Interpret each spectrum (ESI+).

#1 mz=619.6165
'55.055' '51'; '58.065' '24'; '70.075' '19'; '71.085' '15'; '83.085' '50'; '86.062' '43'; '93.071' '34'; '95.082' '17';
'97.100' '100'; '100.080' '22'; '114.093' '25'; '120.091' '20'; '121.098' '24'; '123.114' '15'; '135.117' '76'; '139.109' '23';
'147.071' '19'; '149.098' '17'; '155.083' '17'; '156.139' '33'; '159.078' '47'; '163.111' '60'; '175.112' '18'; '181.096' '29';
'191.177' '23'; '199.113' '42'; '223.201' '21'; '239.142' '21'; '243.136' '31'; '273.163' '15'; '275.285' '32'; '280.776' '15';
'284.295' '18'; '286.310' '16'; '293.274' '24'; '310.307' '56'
Candidate ion formulas, none certain: C40H79N2O2+ (score 0.58, explains 80%). The first would be C40H78N2O2 as [M+H]+. Assuming C40H79N2O2+: fragments: 286.310 C18H40NO+, 284.295 C18H38NO+, 191.177 C9H23N2O2+, 175.112 C12H15O+, 163.111 C11H15O+, 156.139 C9H18NO+, 155.083 C7H11N2O2+, 149.098 C10H13O+, 135.117 C10H15+, 121.098 C4H13N2O2+, 114.093 C6H12NO+, 97.100 C7H13+, 93.071 C7H9+, 86.062 C4H8NO+, 83.085 C6H11+, 71.085 C5H11+, 58.065 C3H8N+, 55.055 C4H7+. Observed at 28.2 min.

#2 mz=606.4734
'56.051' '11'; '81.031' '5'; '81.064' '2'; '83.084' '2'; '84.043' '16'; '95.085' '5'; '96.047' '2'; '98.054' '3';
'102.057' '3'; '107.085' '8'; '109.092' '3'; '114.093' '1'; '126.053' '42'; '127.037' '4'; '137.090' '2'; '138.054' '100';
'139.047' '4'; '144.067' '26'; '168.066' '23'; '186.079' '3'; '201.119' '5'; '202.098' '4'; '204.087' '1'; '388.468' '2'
Best ion formula, uncertain: C36H64NO6+. Confidence 0.85. Observed at 28.2 min.
Annotated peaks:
56.051 C3H6N+
84.043 C4H6NO+
95.085 C7H11+
107.085 C8H11+
126.053 C6H8NO2+
138.054 C7H8NO2+
144.067 C6H10NO3+
168.066 C8H10NO3+

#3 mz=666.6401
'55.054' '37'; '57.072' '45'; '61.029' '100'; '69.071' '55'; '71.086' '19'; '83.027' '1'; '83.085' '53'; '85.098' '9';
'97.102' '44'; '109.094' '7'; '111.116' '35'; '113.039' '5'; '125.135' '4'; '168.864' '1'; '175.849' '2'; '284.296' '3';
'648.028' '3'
Best ion formula, uncertain: C42H84NO4+. Confidence 0.61. Observed at 28.3 min.
Annotated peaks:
55.054 C4H7+
57.072 C4H9+
61.029 C2H5O2+
69.071 C5H9+
71.086 C5H11+
83.085 C6H11+
97.102 C7H13+
111.116 C8H15+
113.039 C9H5+

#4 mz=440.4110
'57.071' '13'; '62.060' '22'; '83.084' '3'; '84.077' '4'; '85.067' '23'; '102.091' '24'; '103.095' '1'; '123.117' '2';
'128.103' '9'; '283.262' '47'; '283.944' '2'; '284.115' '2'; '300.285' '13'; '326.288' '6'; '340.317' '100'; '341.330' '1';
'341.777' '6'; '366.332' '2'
Ion C27H54NO3+, likely [M+H]+ of C27H53NO3; structure open. Class: Fatty Acyls. Confidence 0.98. Observed at 28.3 min.
Annotated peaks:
57.071 C4H9+
62.060 C2H8NO+
85.067 C5H9O+
102.091 C5H12NO+
283.262 C18H35O2+ (C9H19NO lost)
Structure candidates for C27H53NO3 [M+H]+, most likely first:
CCCCCCCCCCCCCCCC(=O)OCCN1C(C)(C)CC(O)CC1(C)C (in silico), p=20%
other, p=80%

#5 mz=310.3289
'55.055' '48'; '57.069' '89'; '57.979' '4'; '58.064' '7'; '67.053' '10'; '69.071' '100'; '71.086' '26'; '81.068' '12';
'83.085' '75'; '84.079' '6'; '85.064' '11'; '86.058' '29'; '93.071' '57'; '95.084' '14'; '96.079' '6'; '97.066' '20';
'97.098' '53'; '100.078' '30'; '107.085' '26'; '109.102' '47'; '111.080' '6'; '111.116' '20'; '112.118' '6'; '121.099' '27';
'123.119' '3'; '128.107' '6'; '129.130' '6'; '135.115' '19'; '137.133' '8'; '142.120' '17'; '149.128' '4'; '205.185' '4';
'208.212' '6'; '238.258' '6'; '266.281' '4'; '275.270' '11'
Low-mass fragments fit 93.071 C7H9+, 83.085 C6H11+, 71.086 C5H11+, 69.071 C5H9+, 58.064 C3H8N+, 57.069 C4H9+, 55.055 C4H7+. Observed at 28.4 min.

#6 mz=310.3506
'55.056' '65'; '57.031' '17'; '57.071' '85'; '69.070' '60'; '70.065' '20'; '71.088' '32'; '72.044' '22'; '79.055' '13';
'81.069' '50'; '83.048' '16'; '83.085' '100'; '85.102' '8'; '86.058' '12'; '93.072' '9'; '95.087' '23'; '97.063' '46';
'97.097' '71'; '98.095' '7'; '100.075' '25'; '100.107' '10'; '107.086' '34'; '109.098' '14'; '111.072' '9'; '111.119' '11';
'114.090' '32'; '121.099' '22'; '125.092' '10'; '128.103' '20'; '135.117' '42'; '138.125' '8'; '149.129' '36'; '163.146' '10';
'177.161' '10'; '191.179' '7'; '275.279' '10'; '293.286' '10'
Low-mass fragments fit 107.086 C8H11+, 98.095 C6H12N+, 95.087 C7H11+, 86.058 C4H8NO+, 85.102 C6H13+, 83.085 C6H11+, 79.055 C6H7+, 72.044 C3H6NO+, 70.065 C4H8N+, 69.070 C5H9+, 57.071 C4H9+, 55.056 C4H7+. Observed at 28.5 min.

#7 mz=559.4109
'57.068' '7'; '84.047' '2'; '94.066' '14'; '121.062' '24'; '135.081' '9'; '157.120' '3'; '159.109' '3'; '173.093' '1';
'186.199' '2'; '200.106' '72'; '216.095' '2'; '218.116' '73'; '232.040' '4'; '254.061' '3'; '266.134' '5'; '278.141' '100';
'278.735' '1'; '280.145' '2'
Low-mass fragments fit 57.068 C4H9+. Candidate ion formulas, none certain: C33H55N2O5+ (score 0.28, explains 86%). Observed at 28.5 min.

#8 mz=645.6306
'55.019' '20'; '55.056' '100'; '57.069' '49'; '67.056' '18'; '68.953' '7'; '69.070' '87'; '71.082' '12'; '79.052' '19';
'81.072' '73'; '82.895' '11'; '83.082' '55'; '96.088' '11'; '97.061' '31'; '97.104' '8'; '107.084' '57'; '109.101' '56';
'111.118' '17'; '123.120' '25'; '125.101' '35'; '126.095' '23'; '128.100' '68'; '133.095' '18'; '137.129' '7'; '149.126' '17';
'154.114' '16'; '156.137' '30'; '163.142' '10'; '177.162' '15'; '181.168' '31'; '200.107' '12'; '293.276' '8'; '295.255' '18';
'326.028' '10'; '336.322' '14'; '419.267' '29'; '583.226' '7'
Low-mass fragments fit 111.118 C8H15+, 69.070 C5H9+, 67.056 C5H7+, 57.069 C4H9+, 55.056 C4H7+, 55.019 C3H3O+. Observed at 28.5 min.

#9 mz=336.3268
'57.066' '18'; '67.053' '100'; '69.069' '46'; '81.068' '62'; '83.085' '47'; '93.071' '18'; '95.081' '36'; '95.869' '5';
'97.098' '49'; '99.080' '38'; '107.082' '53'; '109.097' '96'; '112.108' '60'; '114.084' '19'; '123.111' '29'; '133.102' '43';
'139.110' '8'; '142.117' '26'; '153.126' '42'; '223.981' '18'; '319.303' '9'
Best ion formula, uncertain: C22H42NO+. This scan alone may not settle the call. Much of the strong signal is not assigned to this ion. Observed at 28.5 min.

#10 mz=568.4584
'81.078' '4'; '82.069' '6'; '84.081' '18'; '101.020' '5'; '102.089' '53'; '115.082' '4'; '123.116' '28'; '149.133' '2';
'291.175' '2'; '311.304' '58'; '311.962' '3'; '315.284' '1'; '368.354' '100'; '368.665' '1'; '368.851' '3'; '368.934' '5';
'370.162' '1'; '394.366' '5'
Ion C33H62NO6+, likely [M+H]+ of C33H61NO6; structure open. Class: Fatty Acyls. This scan alone may not settle the call. Confidence 0.91. Observed at 28.6 min.
Annotated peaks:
84.081 C5H10N+
123.116 C9H15+
368.354 C23H46NO2+
394.366 C25H48NO2+ (C8H14O4 lost)
Structure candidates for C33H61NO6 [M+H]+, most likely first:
CCCCCCCCCCCCCCCCCC(=O)OCCN1C(C)(C)CC(OC(=O)CCC(=O)O)CC1(C)C (in silico), p=20%
other, p=80%

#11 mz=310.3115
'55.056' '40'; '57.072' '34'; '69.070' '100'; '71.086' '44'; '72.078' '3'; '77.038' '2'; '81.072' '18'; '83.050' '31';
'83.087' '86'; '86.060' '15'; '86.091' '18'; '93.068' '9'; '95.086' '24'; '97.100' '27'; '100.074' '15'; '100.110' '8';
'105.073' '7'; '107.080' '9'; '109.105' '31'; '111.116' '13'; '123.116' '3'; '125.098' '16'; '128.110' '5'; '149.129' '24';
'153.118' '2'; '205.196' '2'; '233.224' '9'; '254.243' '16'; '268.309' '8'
Ion C20H40NO+, likely [M+H]+ of C20H39NO; structure open. Confidence 0.84. Observed at 28.6 min.
Annotated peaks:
55.056 C4H7+
69.070 C5H9+
71.086 C5H11+
83.050 C5H7O+
83.087 C6H11+
86.060 C4H8NO+
95.086 C7H11+
97.100 C7H13+
111.116 C8H15+ (C12H25NO lost)
125.098 C8H13O+ (C12H27N lost)
233.224 C17H29+ (C3H11NO lost)

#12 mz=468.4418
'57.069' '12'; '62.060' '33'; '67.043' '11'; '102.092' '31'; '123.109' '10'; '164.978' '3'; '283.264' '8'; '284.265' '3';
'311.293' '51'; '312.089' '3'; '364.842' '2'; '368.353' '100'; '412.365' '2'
Tentatively CCCCCCCCCCCCCCCCCC(=O)OCCN1C(C)(C)CC(O)CC1(C)C or a related isomer (C29H57NO3, [M+H]+). Class: Fatty Acyls. Confidence 0.52. Observed at 28.6 min.
Annotated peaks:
57.069 C4H9+
62.060 C2H8NO+
102.092 C5H12NO+
283.264 C18H35O2+ (C11H23NO lost)
311.293 C20H39O2+ (C9H19NO lost)
368.353 C23H46NO2+ (C6H12O lost)
Structure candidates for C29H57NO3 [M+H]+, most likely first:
CCCCCCCCCCCCCCCCCC(=O)OCCN1C(C)(C)CC(O)CC1(C)C, p=43%
other, p=57%

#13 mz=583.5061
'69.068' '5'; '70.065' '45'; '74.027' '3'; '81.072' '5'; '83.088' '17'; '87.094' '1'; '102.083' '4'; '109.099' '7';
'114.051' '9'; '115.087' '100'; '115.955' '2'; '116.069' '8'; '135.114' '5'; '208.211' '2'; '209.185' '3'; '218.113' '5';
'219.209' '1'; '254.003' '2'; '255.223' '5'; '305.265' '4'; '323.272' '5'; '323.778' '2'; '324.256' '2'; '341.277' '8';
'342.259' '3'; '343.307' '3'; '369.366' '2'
Tentatively CCCCCCCCCCCCCCC(=O)OC(CCCCCC)CCCCCCC(=O)NC(CCCN)C(=O)O or a related isomer (C34H66N2O5, [M+H]+). Class: Carboxylic acids and derivatives. Confidence 0.52. Observed at 28.7 min.
Annotated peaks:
69.068 C5H9+
70.065 C4H8N+
115.087 C5H11N2O+
135.114 C5H15N2O2+
323.272 C19H35N2O2+
341.277 C19H37N2O3+
Structure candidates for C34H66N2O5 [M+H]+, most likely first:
CCCCCCCCCCCCCCC(=O)OC(CCCCCC)CCCCCCC(=O)NC(CCCN)C(=O)O, p=15%
CCCCCCCCCCCC(CC(=O)NC(CCCN)C(=O)O)OC(=O)CCCCCCCCCCCC(C)C (in silico), p=5%
other, p=80%

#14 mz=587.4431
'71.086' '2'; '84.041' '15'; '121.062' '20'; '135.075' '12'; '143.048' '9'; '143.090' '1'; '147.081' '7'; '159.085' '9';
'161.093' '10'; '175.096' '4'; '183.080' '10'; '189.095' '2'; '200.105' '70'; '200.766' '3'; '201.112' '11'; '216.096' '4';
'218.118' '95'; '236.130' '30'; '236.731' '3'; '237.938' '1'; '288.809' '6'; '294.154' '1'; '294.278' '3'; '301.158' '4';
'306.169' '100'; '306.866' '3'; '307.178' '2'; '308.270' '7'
Candidate ion formulas, none certain: C35H59N2O5+ (score 0.33, explains 81%). Observed at 28.7 min.

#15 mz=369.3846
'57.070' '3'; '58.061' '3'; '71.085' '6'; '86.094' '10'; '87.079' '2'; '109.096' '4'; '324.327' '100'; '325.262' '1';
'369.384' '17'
Tentatively Stearamidopropyl dimethylamine, CCCCCCCCCCCCCCCCCC(=O)NCCCN(C)C or a related isomer (C23H48N2O, [M+H]+). Class: Fatty Acyls. Confidence 0.51. Observed at 28.7 min.
Annotated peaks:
71.085 C5H11+
324.327 C21H42NO+ (C2H7N lost)
369.384 C23H49N2O+ precursor
Structure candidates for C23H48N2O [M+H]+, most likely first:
Stearamidopropyl dimethylamine, CCCCCCCCCCCCCCCCCC(=O)NCCCN(C)C, p=51%
other, p=49%

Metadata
Species: Streptomyces sp.
Mass spectrometer: 6530A Q-TOF LC/MS
Preparation in this study: Bacterial extracts at 300 ng/uL, 2 uL injection, reverse phase C18 LC, positive electrospray ionization on an Agilent 6530A Q-TOF.
Latitude and longitude as deposited: 26.59 N, 102.03 W
Strain: CC228A
Study: Mexican Actinobacterial Isolates
Repository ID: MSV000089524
